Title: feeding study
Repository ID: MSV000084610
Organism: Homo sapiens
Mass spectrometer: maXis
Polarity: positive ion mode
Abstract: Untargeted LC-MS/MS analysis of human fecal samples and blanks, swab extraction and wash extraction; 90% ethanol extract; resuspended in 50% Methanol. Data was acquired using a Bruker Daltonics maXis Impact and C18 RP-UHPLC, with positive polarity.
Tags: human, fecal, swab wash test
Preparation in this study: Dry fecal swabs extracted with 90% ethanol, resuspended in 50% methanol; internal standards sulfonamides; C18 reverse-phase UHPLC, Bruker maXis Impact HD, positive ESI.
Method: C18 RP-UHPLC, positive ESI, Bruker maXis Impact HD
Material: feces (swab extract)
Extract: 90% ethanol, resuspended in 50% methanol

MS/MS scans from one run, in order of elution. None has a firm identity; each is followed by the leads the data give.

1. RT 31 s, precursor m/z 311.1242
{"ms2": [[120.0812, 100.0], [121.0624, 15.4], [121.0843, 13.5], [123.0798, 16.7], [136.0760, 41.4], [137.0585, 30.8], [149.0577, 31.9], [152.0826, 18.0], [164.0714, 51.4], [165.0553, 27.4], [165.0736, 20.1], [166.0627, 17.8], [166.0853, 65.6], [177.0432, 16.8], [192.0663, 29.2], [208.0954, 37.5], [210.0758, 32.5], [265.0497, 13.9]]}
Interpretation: Best ion formula, uncertain: C12H20N2NaO6+. This spectrum alone may not be enough to confirm it. Confidence 0.57.
Peaks:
  120.0812: C8H10N+
  123.0798: C8H11O+
  136.0760: C8H10NO+
  149.0577: C7H10NaO2+
  164.0714: C9H10NO2+
  165.0553: C9H9O3+
  192.0663: C10H10NO3+
Structure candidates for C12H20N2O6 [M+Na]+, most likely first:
  CC(=O)NC(CCC(=O)NC(C(=O)O)C(C)C)C(=O)O (in silico) (0.10)
  CCCC(NC(=O)CCC(NC(C)=O)C(=O)O)C(=O)O (0.05)
  none of these (0.85)

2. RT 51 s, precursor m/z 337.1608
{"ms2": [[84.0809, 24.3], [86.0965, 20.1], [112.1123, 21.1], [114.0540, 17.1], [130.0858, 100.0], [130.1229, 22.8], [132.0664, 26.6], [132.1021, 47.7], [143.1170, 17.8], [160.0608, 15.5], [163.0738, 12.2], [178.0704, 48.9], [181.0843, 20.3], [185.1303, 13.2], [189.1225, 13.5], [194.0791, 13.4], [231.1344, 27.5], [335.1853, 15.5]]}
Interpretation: Small ions: 112.1123 C7H14N+, 86.0965 C5H12N+, 84.0809 C5H10N+. Possible markers: 86.0965 (leucine or isoleucine immonium), 84.0809 (lysine or pipecolate immonium). Formula: undetermined. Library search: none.

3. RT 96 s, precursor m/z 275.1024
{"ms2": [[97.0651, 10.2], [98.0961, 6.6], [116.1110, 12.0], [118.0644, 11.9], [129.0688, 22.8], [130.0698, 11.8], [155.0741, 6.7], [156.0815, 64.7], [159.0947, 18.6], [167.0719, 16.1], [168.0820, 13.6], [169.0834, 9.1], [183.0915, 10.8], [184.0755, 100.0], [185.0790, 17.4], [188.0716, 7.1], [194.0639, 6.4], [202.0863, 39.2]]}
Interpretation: Candidate ion formulas, none certain: C14H15N2O4+, score 0.65. If right, neutral C14H14N2O4, [M+H]+. If C14H15N2O4+: assigned ions: 202.0863 C12H12NO2+, 188.0716 C11H10NO2+, 184.0755 C12H10NO+, 183.0915 C12H11N2+, 168.0820 C12H10N+, 167.0719 C9H11O3+, 156.0815 C11H10N+, 129.0688 C10H9+, 118.0644 C8H8N+, 97.0651 C6H9O+. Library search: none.

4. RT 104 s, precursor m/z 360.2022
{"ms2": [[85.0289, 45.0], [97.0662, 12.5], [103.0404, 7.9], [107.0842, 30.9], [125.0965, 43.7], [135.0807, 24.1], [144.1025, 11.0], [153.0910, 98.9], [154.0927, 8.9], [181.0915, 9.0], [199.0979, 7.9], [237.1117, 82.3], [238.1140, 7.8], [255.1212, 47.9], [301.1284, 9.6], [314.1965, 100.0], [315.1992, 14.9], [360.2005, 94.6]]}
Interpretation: Likely formula C17H29NO7 ([M+H]+, ion C17H30NO7+). Confidence 0.81.
Peaks:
  85.0289: C4H5O2+
  97.0662: C6H9O+
  103.0404: C4H7O3+
  125.0965: C8H13O+
  135.0807: C9H11O+
  144.1025: C7H14NO2+
  153.0910: C9H13O2+
  199.0979: C10H15O4+
  255.1212: C13H19O5+
  301.1284: C14H21O7+
  314.1965: C16H28NO5+
  360.2005: C17H30NO7+ (precursor)

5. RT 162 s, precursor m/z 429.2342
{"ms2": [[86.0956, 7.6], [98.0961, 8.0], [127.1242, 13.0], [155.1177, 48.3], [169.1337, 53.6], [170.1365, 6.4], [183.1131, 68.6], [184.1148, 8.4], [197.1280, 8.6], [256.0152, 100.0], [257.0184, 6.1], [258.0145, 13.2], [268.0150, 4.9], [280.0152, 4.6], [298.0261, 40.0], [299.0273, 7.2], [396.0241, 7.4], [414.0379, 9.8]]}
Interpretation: Small ions: 127.1242 C7H15N2+, 98.0961 C6H12N+, 86.0956 C5H12N+. Formula: undetermined. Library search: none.

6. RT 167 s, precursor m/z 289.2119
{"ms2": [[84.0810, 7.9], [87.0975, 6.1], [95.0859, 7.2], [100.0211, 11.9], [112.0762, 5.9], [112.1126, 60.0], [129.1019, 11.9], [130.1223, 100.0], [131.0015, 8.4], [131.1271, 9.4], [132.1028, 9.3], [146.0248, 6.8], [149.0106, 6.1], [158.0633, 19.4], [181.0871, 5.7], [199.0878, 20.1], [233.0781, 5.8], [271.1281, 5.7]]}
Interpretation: Small ions: 112.1126 C7H14N+, 95.0859 C7H11+, 84.0810 C5H10N+. Candidate ion formulas, none certain: C14H29N2O4+, score 0.26. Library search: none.

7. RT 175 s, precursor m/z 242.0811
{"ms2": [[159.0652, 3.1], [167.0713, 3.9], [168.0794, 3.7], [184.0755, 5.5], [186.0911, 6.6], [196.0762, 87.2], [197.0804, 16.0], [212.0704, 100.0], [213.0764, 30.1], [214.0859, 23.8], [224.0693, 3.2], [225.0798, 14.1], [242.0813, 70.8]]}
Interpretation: Likely formula C14H11NO3 ([M+H]+, ion C14H12NO3+). Confidence 0.85.
Peaks:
  184.0755: C12H10NO+
  186.0911: C12H12NO+
  196.0762: C13H10NO+
  212.0704: C13H10NO2+
  214.0859: C13H12NO2+
  242.0813: C14H12NO3+ (precursor)

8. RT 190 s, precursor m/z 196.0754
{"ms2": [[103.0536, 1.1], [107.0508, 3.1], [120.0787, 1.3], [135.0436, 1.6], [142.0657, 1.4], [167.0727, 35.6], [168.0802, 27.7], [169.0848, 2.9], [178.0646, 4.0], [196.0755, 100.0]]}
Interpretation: Likely formula C13H9NO ([M+H]+, ion C13H10NO+). Confidence 0.88.
Peaks:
  168.0802: C12H10N+
  178.0646: C13H8N+
  196.0755: C13H10NO+ (precursor)

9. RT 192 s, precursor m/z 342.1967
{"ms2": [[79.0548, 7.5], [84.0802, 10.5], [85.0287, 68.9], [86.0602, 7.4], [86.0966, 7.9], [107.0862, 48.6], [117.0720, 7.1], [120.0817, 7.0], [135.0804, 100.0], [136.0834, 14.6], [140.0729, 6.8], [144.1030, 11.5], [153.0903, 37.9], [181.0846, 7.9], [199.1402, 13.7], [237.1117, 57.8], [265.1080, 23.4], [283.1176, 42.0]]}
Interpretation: Small ions: 120.0817 C8H10N+, 107.0862 C8H11+, 86.0966 C5H12N+, 86.0602 C4H8NO+, 85.0287 C4H5O2+, 84.0802 C5H10N+, 79.0548 C6H7+. Formula: undetermined. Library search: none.

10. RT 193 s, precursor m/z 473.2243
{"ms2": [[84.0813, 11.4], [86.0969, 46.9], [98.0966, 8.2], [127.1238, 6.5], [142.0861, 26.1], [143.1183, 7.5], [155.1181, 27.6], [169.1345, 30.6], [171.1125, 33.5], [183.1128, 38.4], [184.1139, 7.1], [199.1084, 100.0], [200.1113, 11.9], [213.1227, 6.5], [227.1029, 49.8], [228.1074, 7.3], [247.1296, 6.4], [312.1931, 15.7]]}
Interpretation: Small ions: 127.1238 C7H15N2+, 98.0966 C6H12N+, 86.0969 C5H12N+, 84.0813 C5H10N+. Possible markers: 86.0969 (leucine or isoleucine immonium). Formula: undetermined. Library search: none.

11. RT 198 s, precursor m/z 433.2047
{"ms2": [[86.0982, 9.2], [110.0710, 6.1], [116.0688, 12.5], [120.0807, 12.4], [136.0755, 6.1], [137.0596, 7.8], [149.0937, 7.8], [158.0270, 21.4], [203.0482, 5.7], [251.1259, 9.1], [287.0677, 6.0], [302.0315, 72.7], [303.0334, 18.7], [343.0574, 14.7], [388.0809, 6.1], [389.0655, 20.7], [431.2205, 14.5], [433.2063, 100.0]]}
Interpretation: Formula: undetermined. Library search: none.

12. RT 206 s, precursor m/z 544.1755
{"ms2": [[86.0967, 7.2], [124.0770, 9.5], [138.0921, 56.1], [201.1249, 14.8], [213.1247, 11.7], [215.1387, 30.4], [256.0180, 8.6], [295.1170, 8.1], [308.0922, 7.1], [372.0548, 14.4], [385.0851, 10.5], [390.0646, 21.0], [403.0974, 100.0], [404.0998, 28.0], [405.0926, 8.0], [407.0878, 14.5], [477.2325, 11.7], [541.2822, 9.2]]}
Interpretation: Small ions: 124.0770 C7H10NO+, 86.0967 C5H12N+. Formula: undetermined. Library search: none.

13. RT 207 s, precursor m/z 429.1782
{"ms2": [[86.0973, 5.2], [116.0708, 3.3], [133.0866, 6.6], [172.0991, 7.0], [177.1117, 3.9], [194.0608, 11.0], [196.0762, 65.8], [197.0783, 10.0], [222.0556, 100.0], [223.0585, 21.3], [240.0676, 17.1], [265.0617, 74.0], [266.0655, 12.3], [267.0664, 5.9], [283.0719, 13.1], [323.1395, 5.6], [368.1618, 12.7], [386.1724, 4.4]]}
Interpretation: Small ions: 86.0973 C5H12N+. Candidate ion formulas, none certain: C21H25N4O6+, score 0.10. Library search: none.

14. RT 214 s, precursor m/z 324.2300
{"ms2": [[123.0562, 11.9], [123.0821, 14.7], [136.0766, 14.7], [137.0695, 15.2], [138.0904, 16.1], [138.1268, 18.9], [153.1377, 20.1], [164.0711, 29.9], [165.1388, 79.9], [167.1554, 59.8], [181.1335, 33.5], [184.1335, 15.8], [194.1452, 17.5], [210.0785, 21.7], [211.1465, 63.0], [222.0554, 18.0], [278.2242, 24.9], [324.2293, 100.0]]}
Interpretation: Neutral losses: CH2O2 to 278.2242. Small ions: 167.1554 C10H19N2+, 165.1388 C10H17N2+, 123.0821 C8H11O+. Formula: undetermined. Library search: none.

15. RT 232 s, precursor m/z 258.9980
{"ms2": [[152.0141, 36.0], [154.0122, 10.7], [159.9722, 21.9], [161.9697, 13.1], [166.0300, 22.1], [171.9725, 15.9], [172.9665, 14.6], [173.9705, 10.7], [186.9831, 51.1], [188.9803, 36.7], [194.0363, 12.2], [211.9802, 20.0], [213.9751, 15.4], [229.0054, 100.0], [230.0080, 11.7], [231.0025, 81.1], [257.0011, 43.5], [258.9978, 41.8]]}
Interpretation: Neutral losses: CO to 231.0025, CH3NO to 213.9751. Formula: undetermined. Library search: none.

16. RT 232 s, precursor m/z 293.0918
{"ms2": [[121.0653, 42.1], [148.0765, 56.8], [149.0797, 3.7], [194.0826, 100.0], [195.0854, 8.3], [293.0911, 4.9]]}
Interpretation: [M+Na]+ of C15H14N2O3; best candidate, uncertain: 10,11-Dihydro-10,11-dihydroxycarbamazepine, NC(=O)N1c2ccccc2C(O)C(O)c2ccccc21. Class: Benzazepines. Another ion of the same compound would help confirm this. Confidence 0.53.
Peaks:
  121.0653: C8H9O+
  148.0765: C9H10NO+
  194.0826: C10H12NO3+
  293.0911: C15H14N2NaO3+ (precursor)

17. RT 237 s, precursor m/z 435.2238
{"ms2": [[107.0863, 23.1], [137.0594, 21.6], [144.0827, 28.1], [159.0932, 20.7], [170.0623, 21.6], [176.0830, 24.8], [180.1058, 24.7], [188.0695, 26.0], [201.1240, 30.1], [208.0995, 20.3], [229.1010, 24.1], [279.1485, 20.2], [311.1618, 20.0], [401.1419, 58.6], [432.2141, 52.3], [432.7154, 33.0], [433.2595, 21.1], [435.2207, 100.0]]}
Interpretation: Small ions: 107.0863 C8H11+. Formula: undetermined. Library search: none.

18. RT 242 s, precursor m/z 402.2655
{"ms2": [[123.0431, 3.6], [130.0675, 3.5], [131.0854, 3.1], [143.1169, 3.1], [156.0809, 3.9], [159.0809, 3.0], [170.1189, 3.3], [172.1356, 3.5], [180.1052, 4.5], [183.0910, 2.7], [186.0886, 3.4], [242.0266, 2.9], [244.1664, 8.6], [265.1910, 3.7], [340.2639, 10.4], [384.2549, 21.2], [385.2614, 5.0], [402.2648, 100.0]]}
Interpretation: Neutral losses: H2O to 384.2549. Small ions: 156.0809 C11H10N+. Formula: undetermined. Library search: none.

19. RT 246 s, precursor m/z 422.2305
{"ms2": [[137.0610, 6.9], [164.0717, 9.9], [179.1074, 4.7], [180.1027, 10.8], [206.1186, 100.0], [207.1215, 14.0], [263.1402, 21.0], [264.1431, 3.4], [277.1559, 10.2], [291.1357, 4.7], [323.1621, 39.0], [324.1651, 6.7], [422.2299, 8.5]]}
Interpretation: Likely formula C21H31N3O6 ([M+H]+, ion C21H32N3O6+). A better scan would help confirm this. Confidence 0.71.
Peaks:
  137.0610: C8H9O2+
  164.0717: C9H10NO2+
  179.1074: C11H15O2+
  180.1027: C10H14NO2+
  206.1186: C12H16NO2+
  263.1402: C14H19N2O3+
  277.1559: C15H21N2O3+
  291.1357: C15H19N2O4+
  323.1621: C16H23N2O5+
  422.2299: C21H32N3O6+ (precursor)

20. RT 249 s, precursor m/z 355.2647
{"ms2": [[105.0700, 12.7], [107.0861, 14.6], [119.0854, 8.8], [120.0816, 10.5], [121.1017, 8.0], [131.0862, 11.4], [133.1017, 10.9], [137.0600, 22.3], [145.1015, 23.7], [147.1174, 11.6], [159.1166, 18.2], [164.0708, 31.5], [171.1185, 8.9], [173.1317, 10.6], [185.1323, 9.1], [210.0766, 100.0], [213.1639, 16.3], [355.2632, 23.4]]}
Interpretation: Small ions: 147.1174 C11H15+, 145.1015 C11H13+, 133.1017 C10H13+, 131.0862 C10H11+, 121.1017 C9H13+, 120.0816 C8H10N+, 107.0861 C8H11+, 105.0700 C8H9+. Formula: undetermined. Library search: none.

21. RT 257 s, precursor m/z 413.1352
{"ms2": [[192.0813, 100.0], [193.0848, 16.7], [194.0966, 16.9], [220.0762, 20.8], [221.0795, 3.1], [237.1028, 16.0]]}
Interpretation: [M+H]+ of C21H20N2O7; a weak lead is carbamazepine N-glucuronide, O=C(O)C1OC(NC(=O)N2c3ccccc3C=Cc3ccccc32)C(O)C(O)C1O or something close to it. Class: Benzazepines. Confidence 0.51.
Peaks:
  192.0813: C14H10N+
  194.0966: C14H12N+
  220.0762: C15H10NO+
  237.1028: C15H13N2O+
Structure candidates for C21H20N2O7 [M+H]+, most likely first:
  carbamazepine N-glucuronide, O=C(O)C1OC(NC(=O)N2c3ccccc3C=Cc3ccccc32)C(O)C(O)C1O (0.44)
  O=C(O)C1OC(O)C(NC(=O)N2c3ccccc3C=Cc3ccccc32)C(O)C1O (in silico) (0.03)
  none of these (0.53)

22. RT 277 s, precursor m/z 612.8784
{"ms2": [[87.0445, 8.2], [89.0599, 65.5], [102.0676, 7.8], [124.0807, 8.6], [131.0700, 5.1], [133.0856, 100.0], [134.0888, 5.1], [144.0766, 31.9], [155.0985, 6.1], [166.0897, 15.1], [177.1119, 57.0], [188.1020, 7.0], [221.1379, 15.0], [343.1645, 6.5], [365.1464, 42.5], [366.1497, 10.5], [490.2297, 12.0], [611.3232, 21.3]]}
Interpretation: Small ions: 89.0599 C4H9O2+, 87.0445 C4H7O2+. Possible markers: 89.0599 (polyethylene glycol unit). Formula: undetermined. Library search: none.

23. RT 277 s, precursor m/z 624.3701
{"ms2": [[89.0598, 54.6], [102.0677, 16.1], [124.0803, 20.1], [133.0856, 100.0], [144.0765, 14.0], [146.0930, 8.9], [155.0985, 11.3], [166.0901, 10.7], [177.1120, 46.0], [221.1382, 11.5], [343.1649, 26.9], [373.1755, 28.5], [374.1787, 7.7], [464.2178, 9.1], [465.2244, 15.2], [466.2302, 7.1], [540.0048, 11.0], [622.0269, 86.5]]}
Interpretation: Small ions: 89.0598 C4H9O2+. Possible markers: 89.0598 (polyethylene glycol unit). Formula: undetermined. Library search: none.

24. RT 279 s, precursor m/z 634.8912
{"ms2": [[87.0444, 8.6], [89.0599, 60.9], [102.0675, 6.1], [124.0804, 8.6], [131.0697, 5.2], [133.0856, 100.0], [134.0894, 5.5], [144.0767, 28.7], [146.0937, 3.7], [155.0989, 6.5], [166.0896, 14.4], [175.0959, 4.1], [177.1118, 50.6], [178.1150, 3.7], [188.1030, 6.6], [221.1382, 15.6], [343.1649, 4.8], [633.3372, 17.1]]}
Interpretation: Small ions: 89.0599 C4H9O2+, 87.0444 C4H7O2+. Possible markers: 89.0599 (polyethylene glycol unit). Formula: undetermined. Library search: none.

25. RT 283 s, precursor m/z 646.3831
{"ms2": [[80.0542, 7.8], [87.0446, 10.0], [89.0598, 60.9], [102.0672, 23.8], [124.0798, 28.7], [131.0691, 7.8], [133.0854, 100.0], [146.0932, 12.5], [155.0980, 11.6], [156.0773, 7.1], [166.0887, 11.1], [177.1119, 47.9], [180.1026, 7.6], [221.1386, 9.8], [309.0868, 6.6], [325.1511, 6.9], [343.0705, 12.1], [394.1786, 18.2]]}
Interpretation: Best ion formula, uncertain: C32H56NO12+. This spectrum alone may not be enough to confirm it. Confidence 0.72.
Peaks:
  87.0446: C4H7O2+
  89.0598: C4H9O2+
  131.0691: C6H11O3+
  133.0854: C6H13O3+
  177.1119: C8H17O4+
  180.1026: C10H14NO2+
  221.1386: C10H21O5+
  325.1511: C13H25O9+
